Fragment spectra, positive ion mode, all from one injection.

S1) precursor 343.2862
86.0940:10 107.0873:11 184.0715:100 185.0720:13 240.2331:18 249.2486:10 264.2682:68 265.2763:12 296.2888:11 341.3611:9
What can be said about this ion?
Formula: undetermined. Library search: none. tR 529 s.

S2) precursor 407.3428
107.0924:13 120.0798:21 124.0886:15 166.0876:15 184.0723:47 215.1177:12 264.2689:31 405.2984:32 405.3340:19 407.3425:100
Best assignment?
Formula: undetermined. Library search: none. tR 535 s.

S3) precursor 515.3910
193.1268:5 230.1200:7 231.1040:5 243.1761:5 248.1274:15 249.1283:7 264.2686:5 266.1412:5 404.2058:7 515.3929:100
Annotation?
Formula: undetermined. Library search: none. tR 542 s.

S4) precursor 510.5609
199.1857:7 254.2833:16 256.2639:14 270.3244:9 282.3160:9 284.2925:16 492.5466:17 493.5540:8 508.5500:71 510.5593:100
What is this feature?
Ion formula C34H72NO+; adduct and structure open. This scan alone may not settle the call. tR 560 s.

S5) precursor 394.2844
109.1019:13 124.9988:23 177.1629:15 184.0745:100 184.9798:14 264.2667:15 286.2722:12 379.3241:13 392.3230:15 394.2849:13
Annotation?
Low-mass fragments fit 109.1019 C8H13+. Formula: undetermined. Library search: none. tR 566 s.

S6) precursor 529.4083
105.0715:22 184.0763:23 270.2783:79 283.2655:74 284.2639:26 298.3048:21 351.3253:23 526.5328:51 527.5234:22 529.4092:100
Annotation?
Formula: undetermined. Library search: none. tR 569 s.

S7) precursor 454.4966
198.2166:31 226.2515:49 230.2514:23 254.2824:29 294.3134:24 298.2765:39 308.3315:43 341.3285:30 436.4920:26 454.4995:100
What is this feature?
Best ion formula, uncertain: C30H64NO+. This scan alone may not settle the call. Some main peaks are unassigned, so the spectrum may be mixed. tR 582 s.

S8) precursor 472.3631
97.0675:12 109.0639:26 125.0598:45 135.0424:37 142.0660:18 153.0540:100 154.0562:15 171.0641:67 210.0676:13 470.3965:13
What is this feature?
Best ion formula, uncertain: C26H50NO6+. tR 595 s.

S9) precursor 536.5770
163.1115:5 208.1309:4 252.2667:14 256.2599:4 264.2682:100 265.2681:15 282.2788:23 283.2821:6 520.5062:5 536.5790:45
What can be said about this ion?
Best ion formula, uncertain: C36H74NO+. This scan alone may not settle the call. tR 595 s.

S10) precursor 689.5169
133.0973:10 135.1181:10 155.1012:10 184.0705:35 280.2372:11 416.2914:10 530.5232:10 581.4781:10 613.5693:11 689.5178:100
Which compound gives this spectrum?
Low-mass fragments fit 133.0973 C5H13N2O2+. Formula: undetermined. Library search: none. tR 611 s.

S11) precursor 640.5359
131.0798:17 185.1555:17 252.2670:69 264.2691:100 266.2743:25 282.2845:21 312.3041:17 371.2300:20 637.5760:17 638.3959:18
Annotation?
Main product ions: 371.2300 C16H35O9+, 264.2691 C18H34N+. Best ion formula, uncertain: C34H74NO9+. tR 612 s.

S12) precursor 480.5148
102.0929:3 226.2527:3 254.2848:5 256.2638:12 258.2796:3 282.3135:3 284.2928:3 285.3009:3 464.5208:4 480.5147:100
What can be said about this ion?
Fragments: 258.2796 C16H36NO+, 256.2638 C16H34NO+, 254.2848 C17H36N+. Best ion formula, uncertain: C32H66NO+. tR 614 s.

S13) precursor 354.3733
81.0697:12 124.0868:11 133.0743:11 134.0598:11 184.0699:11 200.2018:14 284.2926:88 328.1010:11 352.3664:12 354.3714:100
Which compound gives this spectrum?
Low-mass fragments fit 124.0868 C6H10N3+, 81.0697 C6H9+. Formula: undetermined. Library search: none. tR 627 s.

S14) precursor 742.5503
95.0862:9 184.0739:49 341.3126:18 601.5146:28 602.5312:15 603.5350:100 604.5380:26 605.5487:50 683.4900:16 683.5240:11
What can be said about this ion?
Low-mass fragments fit 95.0862 C7H11+. Formula: undetermined. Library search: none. tR 632 s.

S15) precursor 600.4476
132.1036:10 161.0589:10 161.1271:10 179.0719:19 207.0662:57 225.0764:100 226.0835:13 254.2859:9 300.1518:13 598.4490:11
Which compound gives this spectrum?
C33H62NO8+; most likely C33H58O8 as [M+NH4]+. No structure assigned. This scan alone may not settle the call. tR 635 s.

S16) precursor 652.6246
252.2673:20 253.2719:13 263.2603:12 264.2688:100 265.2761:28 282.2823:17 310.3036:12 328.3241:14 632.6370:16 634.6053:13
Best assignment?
C41H82NO4+; most likely C41H81NO4 as [M+H]+. No structure assigned. Class: Sphingolipids. tR 637 s.

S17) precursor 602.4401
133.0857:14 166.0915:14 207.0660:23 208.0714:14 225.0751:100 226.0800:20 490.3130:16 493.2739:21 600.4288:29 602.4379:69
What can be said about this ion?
Formula: undetermined. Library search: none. tR 641 s.

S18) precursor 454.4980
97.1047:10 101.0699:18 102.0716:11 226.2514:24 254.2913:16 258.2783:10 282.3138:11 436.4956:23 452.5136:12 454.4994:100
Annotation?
Best ion formula, uncertain: C30H64NO+. This scan alone may not settle the call. tR 647 s.

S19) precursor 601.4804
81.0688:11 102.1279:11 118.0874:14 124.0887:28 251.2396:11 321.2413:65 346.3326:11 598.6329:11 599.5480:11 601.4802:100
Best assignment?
Low-mass fragments fit 102.1279 C6H16N+. Formula: undetermined. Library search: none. tR 652 s.

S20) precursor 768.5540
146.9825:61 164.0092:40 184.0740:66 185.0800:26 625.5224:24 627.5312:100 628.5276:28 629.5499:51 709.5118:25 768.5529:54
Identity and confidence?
Assigned ions: 629.5499 C41H73O4+, 625.5224 C41H69O4+. Best ion formula, uncertain: C43H79NO8P+. tR 658 s.

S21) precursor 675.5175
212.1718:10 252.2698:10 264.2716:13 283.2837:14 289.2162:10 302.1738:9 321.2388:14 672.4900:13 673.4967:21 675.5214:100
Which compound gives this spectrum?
Best ion formula, uncertain: C39H72NaO7+. This spectrum alone may not be enough to confirm it. tR 663 s.

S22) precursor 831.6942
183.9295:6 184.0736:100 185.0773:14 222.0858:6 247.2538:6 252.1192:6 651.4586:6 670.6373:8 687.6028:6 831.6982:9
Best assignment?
C47H96N2O7P+; most likely C47H95N2O7P as [M+H]+. No structure assigned. tR 667 s.

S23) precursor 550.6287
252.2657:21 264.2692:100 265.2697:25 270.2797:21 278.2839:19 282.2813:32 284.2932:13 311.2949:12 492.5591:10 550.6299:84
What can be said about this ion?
Best ion formula, uncertain: C38H80N+. tR 672 s.

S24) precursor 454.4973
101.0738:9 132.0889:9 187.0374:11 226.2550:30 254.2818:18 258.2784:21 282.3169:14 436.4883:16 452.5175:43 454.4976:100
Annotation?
Neutral losses: H2O to 436.4883. Best ion formula, uncertain: C30H64NO+. This scan alone may not settle the call. tR 678 s.

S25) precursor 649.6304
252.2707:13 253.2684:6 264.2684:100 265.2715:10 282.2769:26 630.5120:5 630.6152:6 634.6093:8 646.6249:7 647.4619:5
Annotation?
A weak lead: Cer 42:2;O2, C42H81NO3, [M+H]+. What was isolated is the M+1 isotope of that ion. tR 685 s.

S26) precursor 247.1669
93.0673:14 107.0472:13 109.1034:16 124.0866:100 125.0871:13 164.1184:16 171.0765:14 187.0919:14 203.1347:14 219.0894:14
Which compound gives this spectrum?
Best ion formula, uncertain: C12H19N6+. This spectrum alone may not be enough to confirm it. Some main peaks are unassigned, so the spectrum may be mixed. tR 689 s.

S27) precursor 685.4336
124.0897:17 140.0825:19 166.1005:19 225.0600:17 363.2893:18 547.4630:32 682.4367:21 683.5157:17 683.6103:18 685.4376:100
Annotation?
Best ion formula, uncertain: C42H63NaO4P+. Another ion of the same compound would help confirm this. tR 690 s.

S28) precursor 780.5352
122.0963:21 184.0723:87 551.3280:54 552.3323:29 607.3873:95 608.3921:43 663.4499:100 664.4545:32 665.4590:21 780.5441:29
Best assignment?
Low-mass fragments fit 122.0963 C8H12N+. Formula: undetermined. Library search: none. tR 701 s.

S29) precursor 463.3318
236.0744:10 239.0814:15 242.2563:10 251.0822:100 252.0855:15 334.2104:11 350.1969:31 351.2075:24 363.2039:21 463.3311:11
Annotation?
Fragment formulas: 351.2075 C22H27N2O2+, 251.0822 C15H11N2O2+, 239.0814 C14H11N2O2+. Best ion formula, uncertain: C30H43N2O2+. tR 705 s.

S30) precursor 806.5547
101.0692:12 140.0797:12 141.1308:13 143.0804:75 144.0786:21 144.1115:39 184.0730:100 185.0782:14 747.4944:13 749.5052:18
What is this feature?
Formula: undetermined. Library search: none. tR 708 s.

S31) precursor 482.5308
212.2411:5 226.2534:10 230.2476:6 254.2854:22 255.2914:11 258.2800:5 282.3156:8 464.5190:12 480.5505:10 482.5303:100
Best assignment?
Best ion formula, uncertain: C32H68NO+. This scan alone may not settle the call. tR 710 s.

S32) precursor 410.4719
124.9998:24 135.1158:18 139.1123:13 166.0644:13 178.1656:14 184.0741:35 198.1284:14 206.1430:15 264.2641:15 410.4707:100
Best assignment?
Low-mass fragments fit 139.1123 C9H15O+. Formula: undetermined. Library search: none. tR 712 s.

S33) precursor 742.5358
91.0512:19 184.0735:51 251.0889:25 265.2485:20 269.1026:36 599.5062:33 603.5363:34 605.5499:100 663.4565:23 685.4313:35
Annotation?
Best ion formula, uncertain: C41H77NO8P+. This scan alone may not settle the call. tR 712 s.

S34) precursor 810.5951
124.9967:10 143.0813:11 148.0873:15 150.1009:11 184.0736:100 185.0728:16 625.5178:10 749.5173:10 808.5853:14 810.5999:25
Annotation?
Low-mass fragments fit 143.0813 C6H11N2O2+. Formula: undetermined. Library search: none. tR 717 s.

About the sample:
Organism listed for the study: Homo sapiens
Instrument: maXis
Material: fermented food
Food sample: FF5
Title: CF Sputum vs. Food
